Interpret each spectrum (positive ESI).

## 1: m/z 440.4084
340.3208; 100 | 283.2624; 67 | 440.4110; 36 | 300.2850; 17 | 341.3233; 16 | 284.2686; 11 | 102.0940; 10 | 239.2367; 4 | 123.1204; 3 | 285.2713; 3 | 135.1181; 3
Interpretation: Ion formula C27H54NO3+; adduct and structure open. A better scan would help confirm this. Elutes at 6.7 min.

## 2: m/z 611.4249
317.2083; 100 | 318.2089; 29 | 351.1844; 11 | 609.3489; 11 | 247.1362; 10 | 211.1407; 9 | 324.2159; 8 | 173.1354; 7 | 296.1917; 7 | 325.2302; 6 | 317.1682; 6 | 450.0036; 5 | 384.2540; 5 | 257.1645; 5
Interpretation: Tentative composition C36H60NaO6+. Another ion of the same compound would help confirm this. Elutes at 6.2 min.
Peak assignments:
- 317.2083 = C18H30NaO3+
- 351.1844 = C19H27O6+

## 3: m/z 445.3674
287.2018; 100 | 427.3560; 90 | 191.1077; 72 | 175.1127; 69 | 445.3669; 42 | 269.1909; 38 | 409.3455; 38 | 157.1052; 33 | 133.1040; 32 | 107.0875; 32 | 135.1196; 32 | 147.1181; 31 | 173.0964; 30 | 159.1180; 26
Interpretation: Tentative composition C29H49O3+. A better scan would help confirm this. Elutes at 6.6 min.

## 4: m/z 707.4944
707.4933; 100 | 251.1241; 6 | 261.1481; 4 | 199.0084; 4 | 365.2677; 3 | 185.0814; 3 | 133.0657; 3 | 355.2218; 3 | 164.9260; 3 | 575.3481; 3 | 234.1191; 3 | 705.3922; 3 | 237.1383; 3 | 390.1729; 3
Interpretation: Tentative composition C35H72NaO12+. Another ion of the same compound would help confirm this. Elutes at 6.9 min.

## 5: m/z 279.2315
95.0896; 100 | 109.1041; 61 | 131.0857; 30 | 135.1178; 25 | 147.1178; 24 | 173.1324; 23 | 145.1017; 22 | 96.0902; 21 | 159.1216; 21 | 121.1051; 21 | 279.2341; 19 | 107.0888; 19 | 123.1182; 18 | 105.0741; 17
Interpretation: Ion formula C18H31O2+; adduct and structure open. A better scan would help confirm this. Some main peaks are unassigned, so the spectrum may be mixed. Elutes at 6.1 min.

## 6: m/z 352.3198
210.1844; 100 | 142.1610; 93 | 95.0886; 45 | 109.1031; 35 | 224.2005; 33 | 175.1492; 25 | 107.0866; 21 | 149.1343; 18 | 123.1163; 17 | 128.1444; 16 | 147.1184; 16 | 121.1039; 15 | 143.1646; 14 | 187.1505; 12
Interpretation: Ion formula C22H42NO2+; adduct and structure open. A better scan would help confirm this. Some main peaks are unassigned, so the spectrum may be mixed. Elutes at 7.0 min.

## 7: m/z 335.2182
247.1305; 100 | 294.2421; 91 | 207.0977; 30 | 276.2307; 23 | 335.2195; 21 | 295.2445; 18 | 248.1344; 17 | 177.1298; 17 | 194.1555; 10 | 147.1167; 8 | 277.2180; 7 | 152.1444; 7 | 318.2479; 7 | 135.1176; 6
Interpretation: Tentatively the lipid FA 18:2;O2 (C18H32O4, [M+Na]+). Elutes at 6.2 min.

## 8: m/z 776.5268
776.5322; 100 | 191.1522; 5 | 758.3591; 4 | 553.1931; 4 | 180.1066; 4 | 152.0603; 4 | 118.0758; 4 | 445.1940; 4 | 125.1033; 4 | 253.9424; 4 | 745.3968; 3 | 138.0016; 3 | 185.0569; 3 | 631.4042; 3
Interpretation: Tentatively Hypocrin NPDG C, CCCCCCCC(=O)NC(C)(C)C(=O)NCC(=O)NC(CC(C)C)C(=O)NC(C)(C)C(=O)NCC(=O)NC(C(=O)NC(CO)CC(C)C)C(C)CC or a related isomer (C38H71N7O8, [M+Na]+). Likely class: Polypeptides. Another ion of the same compound would help confirm this. Elutes at 6.1 min.
Peak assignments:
- 631.4042 = C32H56N4NaO7+
- 776.5322 = precursor

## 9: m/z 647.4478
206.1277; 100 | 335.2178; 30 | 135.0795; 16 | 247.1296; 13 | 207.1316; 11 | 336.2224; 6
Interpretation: Ion formula C36H64NaO8+; adduct and structure open. A better scan would help confirm this. Elutes at 6.1 min.
Peak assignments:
- 135.0795 = C7H12NaO+

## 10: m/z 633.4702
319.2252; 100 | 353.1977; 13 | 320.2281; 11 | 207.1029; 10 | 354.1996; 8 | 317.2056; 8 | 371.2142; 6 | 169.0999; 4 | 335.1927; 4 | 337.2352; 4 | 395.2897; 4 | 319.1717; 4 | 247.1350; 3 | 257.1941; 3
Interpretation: Tentative composition C36H66NaO7+. Another ion of the same compound would help confirm this. Elutes at 6.5 min.
Peak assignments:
- 207.1029 = C12H15O3+
- 319.2252 = C18H32NaO3+

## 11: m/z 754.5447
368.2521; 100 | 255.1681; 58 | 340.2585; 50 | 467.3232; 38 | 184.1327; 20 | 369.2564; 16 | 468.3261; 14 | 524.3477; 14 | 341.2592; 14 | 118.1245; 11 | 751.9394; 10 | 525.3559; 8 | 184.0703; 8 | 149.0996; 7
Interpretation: Tentatively Hypocrin NPDG C, CCCCCCCC(=O)NC(C)(C)C(=O)NCC(=O)NC(CC(C)C)C(=O)NC(C)(C)C(=O)NCC(=O)NC(C(=O)NC(CO)CC(C)C)C(C)CC or a related isomer (C38H71N7O8, [M+H]+). Likely class: Polypeptides. Elutes at 6.1 min.
Peak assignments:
- 255.1681 = C8H23N4O5+
- 340.2585 = C13H34N5O5+
- 368.2521 = C14H34N5O6+
- 524.3477 = C26H46N5O6+
- 525.3559 = C28H49N2O7+

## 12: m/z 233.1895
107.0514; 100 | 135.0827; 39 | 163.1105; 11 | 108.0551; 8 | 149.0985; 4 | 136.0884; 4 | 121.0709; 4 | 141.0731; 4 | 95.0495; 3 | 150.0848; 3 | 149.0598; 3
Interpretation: Tentative composition C16H25O+. A better scan would help confirm this. Some main peaks are unassigned, so the spectrum may be mixed. Elutes at 6.3 min.

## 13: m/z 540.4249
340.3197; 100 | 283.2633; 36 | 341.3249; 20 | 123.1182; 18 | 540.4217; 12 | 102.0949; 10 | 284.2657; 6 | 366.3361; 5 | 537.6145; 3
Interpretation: Tentative composition C31H58NO6+. A better scan would help confirm this. Elutes at 6.9 min.

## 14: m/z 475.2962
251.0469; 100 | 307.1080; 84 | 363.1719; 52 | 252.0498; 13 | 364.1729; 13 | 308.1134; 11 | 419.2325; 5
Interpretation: Tentatively bis(2,4-ditert-butylphenyl) hydrogen phosphate, CC(C)(C)c1ccc(OP(=O)(O)Oc2ccc(C(C)(C)C)cc2C(C)(C)C)c(C(C)(C)C)c1 (C28H43O4P, [M+H]+). Likely class: Organic phosphoric acids and derivatives. A better scan would help confirm this. Elutes at 7.0 min.
Structure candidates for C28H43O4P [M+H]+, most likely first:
- 65% bis(2,4-ditert-butylphenyl) hydrogen phosphate, CC(C)(C)c1ccc(OP(=O)(O)Oc2ccc(C(C)(C)C)cc2C(C)(C)C)c(C(C)(C)C)c1
- 35% not listed
Peak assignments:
- 251.0469 = C12H12O4P+
- 363.1719 = C20H28O4P+

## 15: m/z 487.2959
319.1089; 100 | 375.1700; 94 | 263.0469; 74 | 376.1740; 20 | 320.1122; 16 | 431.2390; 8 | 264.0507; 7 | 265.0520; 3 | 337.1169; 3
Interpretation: Tentatively CC(C)(C)c1cc2c(c(C(C)(C)C)c1)OP(=O)(O)Oc1c(cc(C(C)(C)C)cc1C(C)(C)C)C2 (C29H43O4P, [M+H]+). A better scan would help confirm this. Elutes at 6.8 min.
Structure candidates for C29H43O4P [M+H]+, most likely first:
- 53% CC(C)(C)c1cc2c(c(C(C)(C)C)c1)OP(=O)(O)Oc1c(cc(C(C)(C)C)cc1C(C)(C)C)C2
- 47% not listed
Peak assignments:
- 263.0469 = C13H12O4P+
- 319.1089 = C17H20O4P+
- 431.2390 = C25H36O4P+

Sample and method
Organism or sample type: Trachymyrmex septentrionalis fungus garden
Instrument: maXis
Treatment: Trichoderma sp. JKS1884
Time: day 0
Extract: dichloromethane:methanol 2:1
Material: fungus garden
Project: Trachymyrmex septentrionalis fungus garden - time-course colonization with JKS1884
